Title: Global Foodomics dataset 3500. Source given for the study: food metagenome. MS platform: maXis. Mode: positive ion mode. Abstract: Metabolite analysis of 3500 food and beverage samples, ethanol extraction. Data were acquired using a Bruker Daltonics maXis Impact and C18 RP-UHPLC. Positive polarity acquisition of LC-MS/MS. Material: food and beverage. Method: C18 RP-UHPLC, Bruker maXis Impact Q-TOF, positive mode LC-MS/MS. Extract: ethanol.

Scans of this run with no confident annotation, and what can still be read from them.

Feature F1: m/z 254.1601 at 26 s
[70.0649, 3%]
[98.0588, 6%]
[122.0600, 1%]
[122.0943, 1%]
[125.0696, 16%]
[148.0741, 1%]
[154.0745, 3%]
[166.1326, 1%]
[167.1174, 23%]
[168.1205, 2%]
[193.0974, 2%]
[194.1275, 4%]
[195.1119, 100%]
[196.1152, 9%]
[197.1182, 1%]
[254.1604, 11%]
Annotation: [M+H]+ of C11H19N5O2; a weak lead is Verpacamide A, NC(N)=NCCCC1NC(=O)C2CCCN2C1=O or something close to it. Class: Carboxylic acids and derivatives.
Structure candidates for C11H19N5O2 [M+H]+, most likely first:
Verpacamide A, NC(N)=NCCCC1NC(=O)C2CCCN2C1=O 0.58
none of these 0.42
Peak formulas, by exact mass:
m/z 98.0588 C5H8NO+ (C6H12N4O lost)
m/z 125.0696 C6H9N2O+ (C5H11N3O lost)
m/z 167.1174 C9H15N2O+ (C2H5N3O lost)
m/z 194.1275 C10H16N3O+ (CH4N2O lost)
m/z 195.1119 C10H15N2O2+ (CH5N3 lost)
m/z 254.1604 C11H20N5O2+ (precursor)

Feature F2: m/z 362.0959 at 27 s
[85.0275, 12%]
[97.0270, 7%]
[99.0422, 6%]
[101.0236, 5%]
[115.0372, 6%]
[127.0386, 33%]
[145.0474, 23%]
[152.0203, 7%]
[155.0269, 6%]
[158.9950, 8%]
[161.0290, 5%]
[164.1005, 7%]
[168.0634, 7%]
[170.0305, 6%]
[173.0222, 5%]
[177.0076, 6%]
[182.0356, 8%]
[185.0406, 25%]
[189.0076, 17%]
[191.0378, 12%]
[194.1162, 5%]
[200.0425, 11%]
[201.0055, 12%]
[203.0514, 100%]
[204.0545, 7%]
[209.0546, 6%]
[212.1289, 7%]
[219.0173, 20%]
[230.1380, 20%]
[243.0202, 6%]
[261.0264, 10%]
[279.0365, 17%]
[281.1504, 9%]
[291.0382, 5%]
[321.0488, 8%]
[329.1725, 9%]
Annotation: Neutral losses: C6H10O5 to 200.0425. By mass alone: 85.0275 C4H5O2+.

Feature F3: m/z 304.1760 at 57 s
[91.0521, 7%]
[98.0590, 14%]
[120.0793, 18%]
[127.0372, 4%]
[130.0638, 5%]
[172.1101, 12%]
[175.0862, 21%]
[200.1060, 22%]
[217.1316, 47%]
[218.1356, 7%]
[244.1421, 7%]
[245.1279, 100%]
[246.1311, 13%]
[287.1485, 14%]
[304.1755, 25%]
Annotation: [M+H]+ of C15H21N5O2; probably N=C(N)NCCCC1NC(=O)C(Cc2ccccc2)NC1=O or a near isomer. Class: Carboxylic acids and derivatives.
Structure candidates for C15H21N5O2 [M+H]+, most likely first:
N=C(N)NCCCC1NC(=O)C(Cc2ccccc2)NC1=O 0.79
none of these 0.21
Peak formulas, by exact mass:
m/z 91.0521 C7H7+
m/z 98.0590 C5H8NO+
m/z 120.0793 C8H10N+ (C7H12N4O2 lost)
m/z 130.0638 C9H8N+ (C6H14N4O2 lost)
m/z 172.1101 C12H14N+ (C3H8N4O2 lost)
m/z 175.0862 C10H11N2O+ (C5H11N3O lost)
m/z 200.1060 C13H14NO+ (C2H8N4O lost)
m/z 217.1316 C13H17N2O+ (C2H5N3O lost)
m/z 244.1421 C14H18N3O+ (CH4N2O lost)
m/z 245.1279 C14H17N2O2+ (CH5N3 lost)
m/z 287.1485 C15H19N4O2+ (NH3 lost)
m/z 304.1755 C15H22N5O2+ (precursor)

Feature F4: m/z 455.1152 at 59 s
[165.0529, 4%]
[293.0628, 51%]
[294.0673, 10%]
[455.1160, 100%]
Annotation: Likely formula C18H24O12 ([M+Na]+, ion C18H24NaO12+). This scan alone may not settle the call.
Structure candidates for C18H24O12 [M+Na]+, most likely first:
Griselinoside, COC(=O)C1=COC(OC2OC(CO)C(O)C(O)C2O)C2C(C(=O)OC)CC(=O)C12 0.23
Asperulosidic acid, CC(=O)OCC1=CC(O)C2C(C(=O)O)=COC(OC3OC(CO)C(O)C(O)C3O)C12 0.08
none of these 0.69
Peak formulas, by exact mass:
m/z 165.0529 C9H9O3+
m/z 455.1160 C18H24NaO12+ (precursor)

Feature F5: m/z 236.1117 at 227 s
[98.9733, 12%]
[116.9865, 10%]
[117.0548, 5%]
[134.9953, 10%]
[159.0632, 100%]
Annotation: Best ion formula, uncertain: C9H18NO6+.
Structure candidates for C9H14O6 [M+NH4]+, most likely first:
triacetin, CC(=O)OCC(COC(C)=O)OC(C)=O 0.44
none of these 0.56
Peak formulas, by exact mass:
m/z 117.0548 C5H9O3+ (C4H9NO3 lost)
m/z 159.0632 C7H11O4+ (C2H7NO2 lost)

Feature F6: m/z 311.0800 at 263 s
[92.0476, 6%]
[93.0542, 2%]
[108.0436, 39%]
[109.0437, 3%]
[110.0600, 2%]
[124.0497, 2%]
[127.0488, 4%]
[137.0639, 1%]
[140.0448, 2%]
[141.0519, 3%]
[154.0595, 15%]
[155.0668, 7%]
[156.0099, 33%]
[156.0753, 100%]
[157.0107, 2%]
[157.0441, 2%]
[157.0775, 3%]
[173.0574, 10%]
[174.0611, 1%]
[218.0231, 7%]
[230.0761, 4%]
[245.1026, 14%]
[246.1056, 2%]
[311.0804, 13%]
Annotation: Likely Sulfadimethoxine, COc1cc(NS(=O)(=O)c2ccc(N)cc2)nc(OC)n1 (C12H14N4O4S, [M+H]+). Class: Benzene and substituted derivatives.
Structure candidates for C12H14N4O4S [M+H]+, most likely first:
Sulfadimethoxine, COc1cc(NS(=O)(=O)c2ccc(N)cc2)nc(OC)n1 0.79
sulphamoprine, COc1cc(OC)nc(NS(=O)(=O)c2ccc(N)cc2)n1 0.09
Sulfadoxine, COc1ncnc(NS(=O)(=O)c2ccc(N)cc2)c1OC 0.05
none of these 0.07
Peak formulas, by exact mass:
m/z 92.0476 C6H6N+ (piece *c1ccc(N)cc1)
m/z 108.0436 C6H6NO+
m/z 127.0488 C5H7N2O2+ (C7H8N2O2S lost)
m/z 154.0595 C6H8N3O2+ (piece *Nc1cc(OC)nc(OC)n1)
m/z 156.0099 C6H6NO2S+ (piece *S(=O)(=O)c1ccc(N)cc1)
m/z 156.0753 C6H10N3O2+ (piece *Nc1cc(OC)nc(OC)n1)
m/z 245.1026 C12H13N4O2+ (H2O2S lost)
m/z 311.0804 C12H15N4O4S+ (precursor)

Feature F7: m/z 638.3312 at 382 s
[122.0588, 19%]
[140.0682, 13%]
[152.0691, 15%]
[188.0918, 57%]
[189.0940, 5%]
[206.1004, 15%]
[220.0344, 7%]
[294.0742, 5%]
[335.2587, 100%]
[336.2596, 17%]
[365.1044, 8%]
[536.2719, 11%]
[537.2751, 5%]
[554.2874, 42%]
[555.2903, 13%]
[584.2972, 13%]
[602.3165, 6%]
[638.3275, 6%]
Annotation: [M+H]+ of C29H52NO12P; a weak lead is Hexosyl LPE 18:3, CCC=CCC=CCC=CCCCCCCCC(=O)OC(CO)COP(=O)(O)OCCNC1OC(CO)C(O)C(O)C1O or something close to it. Class: Glycerophospholipids.
Structure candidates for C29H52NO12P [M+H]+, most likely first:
Hexosyl LPE 18:3, CCC=CCC=CCC=CCCCCCCCC(=O)OC(CO)COP(=O)(O)OCCNC1OC(CO)C(O)C(O)C1O 0.19
CCC=CCC=CCC=CCCCCCCCC(=O)OCC(O)COP(=O)(O)OCCNCC1(O)OCC(O)C(O)C1O (in silico) 0.07
CCC=CCC=CCC=CCCCCCCCC(=O)OC(CO)COP(=O)(O)OCCNCC1(O)OCC(O)C(O)C1O (in silico) 0.04
none of these 0.70
Peak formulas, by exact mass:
m/z 122.0588 C7H8NO+
m/z 140.0682 C7H10NO2+
m/z 152.0691 C8H10NO2+
m/z 206.1004 C8H16NO5+
m/z 220.0344 C7H11NO5P+
m/z 294.0742 C17H12NO4+
m/z 536.2719 C28H43NO7P+ (CH10O5 lost)
m/z 638.3275 C29H53NO12P+ (precursor)

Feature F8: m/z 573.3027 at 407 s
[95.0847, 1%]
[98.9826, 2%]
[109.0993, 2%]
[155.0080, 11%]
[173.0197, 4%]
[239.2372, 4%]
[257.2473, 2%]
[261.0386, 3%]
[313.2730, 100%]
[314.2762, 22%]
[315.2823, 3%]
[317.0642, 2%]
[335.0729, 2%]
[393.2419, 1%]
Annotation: Likely the lipid LPI 16:0 (C25H49O12P, [M+H]+).
Peak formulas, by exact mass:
m/z 155.0080 C3H8O5P+
m/z 313.2730 C19H37O3+

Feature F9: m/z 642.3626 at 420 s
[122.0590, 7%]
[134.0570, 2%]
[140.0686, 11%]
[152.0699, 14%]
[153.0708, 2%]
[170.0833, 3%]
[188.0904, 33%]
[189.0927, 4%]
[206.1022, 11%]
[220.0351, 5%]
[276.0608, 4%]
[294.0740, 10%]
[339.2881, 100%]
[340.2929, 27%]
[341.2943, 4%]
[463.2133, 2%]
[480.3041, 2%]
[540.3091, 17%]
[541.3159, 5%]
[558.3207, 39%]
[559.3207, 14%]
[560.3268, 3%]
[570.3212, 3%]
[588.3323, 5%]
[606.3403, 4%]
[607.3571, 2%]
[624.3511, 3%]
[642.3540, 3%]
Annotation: Tentative formulas, best first: C36H52NO9+ (score 0.70, explains 91%). If right, neutral C36H51NO9, [M+H]+. If C36H52NO9+: fragments: 559.3207 C32H47O8+, 558.3207 C35H44NO5+, 339.2881 C21H39O3+, 294.0740 C17H12NO4+, 206.1022 C8H16NO5+, 188.0904 C8H14NO4+, 152.0699 C8H10NO2+, 140.0686 C7H10NO2+, 122.0590 C7H8NO+.

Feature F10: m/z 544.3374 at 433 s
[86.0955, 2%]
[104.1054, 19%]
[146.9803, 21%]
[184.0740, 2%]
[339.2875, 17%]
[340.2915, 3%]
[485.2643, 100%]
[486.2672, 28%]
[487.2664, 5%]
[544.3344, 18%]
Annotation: Ion formula C26H52NNaO7P+; adduct and structure open.

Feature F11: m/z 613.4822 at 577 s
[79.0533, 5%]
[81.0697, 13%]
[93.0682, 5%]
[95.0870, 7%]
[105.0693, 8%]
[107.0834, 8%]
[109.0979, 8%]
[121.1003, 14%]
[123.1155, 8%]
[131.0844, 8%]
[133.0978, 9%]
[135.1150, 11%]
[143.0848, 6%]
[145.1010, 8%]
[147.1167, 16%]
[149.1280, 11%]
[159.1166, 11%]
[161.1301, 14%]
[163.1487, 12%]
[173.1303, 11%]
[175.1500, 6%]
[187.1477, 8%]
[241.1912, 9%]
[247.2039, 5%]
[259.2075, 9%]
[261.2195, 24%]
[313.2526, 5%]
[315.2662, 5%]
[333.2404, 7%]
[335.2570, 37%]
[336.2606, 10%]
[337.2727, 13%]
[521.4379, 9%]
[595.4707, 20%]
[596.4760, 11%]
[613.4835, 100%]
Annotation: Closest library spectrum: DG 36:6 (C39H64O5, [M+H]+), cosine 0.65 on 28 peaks; too weak to name it. Neutral losses: H2O to 595.4707. By mass alone: 143.0848 C11H11+, 131.0844 C10H11+, 121.1003 C9H13+, 105.0693 C8H9+, 81.0697 C6H9+.

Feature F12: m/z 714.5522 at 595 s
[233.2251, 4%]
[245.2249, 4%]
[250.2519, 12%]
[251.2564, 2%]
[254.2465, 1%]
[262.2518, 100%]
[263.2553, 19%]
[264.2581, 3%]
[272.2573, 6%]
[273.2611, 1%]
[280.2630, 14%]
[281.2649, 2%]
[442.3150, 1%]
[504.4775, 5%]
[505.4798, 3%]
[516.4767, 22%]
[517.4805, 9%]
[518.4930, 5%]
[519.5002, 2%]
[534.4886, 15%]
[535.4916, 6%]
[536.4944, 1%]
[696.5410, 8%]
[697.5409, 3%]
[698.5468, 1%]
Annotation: Tentatively the lipid HexCer 34:2;O3 (C40H75NO9, [M+H]+).
Peak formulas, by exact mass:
m/z 233.2251 C17H29+
m/z 245.2249 C18H29+
m/z 250.2519 C17H32N+
m/z 262.2518 C18H32N+
m/z 272.2573 C16H34NO2+
m/z 280.2630 C18H34NO+
m/z 516.4767 C34H62NO2+ (C6H14O7 lost)
m/z 518.4930 C34H64NO2+ (C6H12O7 lost)

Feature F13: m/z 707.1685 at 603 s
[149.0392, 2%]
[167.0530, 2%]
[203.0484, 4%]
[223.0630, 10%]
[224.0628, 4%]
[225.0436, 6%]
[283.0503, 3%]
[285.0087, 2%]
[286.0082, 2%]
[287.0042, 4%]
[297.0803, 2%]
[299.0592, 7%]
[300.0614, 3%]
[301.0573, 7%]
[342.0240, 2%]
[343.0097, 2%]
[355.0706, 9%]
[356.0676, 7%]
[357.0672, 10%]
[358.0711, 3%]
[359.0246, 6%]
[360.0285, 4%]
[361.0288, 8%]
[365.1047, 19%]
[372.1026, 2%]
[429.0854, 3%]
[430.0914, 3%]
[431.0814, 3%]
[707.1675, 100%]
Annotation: Likely siloxane background ion. This scan alone may not settle the call.

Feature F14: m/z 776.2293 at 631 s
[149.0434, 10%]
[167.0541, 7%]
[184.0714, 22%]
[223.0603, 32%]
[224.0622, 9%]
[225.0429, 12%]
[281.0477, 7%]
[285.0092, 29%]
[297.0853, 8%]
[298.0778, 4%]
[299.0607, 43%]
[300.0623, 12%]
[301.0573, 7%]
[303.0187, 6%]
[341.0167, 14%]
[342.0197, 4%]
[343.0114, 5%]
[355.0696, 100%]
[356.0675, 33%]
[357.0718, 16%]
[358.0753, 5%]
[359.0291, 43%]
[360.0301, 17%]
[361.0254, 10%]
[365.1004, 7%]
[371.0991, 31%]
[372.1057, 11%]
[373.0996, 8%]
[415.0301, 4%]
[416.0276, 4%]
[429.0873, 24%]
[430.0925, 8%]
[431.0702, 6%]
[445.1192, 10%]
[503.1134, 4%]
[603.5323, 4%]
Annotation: Likely siloxane background ion.

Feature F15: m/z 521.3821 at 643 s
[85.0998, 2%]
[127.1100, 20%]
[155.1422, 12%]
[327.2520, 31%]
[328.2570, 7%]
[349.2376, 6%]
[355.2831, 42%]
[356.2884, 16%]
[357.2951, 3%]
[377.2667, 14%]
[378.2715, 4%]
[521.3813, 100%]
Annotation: Best ion formula, uncertain: C29H54NaO6+.
Peak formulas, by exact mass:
m/z 85.0998 C6H13+
m/z 127.1100 C8H15O+
m/z 155.1422 C10H19O+
m/z 327.2520 C19H35O4+ (C10H19NaO2 lost)
m/z 355.2831 C21H39O4+ (C8H15NaO2 lost)
m/z 357.2951 C21H41O4+ (C8H13NaO2 lost)
m/z 521.3813 C29H54NaO6+ (precursor)

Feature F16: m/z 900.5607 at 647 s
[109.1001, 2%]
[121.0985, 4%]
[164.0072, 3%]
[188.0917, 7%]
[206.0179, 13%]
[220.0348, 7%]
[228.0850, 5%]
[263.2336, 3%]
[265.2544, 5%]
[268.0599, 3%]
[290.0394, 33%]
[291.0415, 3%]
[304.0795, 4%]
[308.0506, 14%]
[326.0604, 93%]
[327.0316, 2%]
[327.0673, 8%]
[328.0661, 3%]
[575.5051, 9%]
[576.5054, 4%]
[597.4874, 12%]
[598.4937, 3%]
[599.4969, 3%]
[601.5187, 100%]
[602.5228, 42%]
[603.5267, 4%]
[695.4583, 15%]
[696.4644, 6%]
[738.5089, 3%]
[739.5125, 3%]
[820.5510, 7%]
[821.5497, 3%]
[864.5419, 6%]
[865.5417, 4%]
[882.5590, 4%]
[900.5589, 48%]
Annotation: [M+Na]+ of C45H84NO13P; a weak lead is CCCCCC=CCC=CCCCCCCCC(=O)OC(COC(=O)CCCCCCCCCCCCCCC)COP(=O)(O)OCCNCC1(O)OCC(O)C(O)C1O or something close to it. Class: Glycerophospholipids.
Structure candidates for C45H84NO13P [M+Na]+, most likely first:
CCCCCC=CCC=CCCCCCCCC(=O)OC(COC(=O)CCCCCCCCCCCCCCC)COP(=O)(O)OCCNCC1(O)OCC(O)C(O)C1O 0.66
CCCCCC=CCC=CCCCCCCCC(=O)OC(COC(=O)CCCCCCCCCCCCCCC)COP(=O)(O)OCCNC1OC(CO)C(O)C(O)C1O 0.05
none of these 0.29
Peak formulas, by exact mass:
m/z 228.0850 C10H14NO5+
m/z 601.5187 C39H69O4+
m/z 900.5589 C45H84NNaO13P+ (precursor)
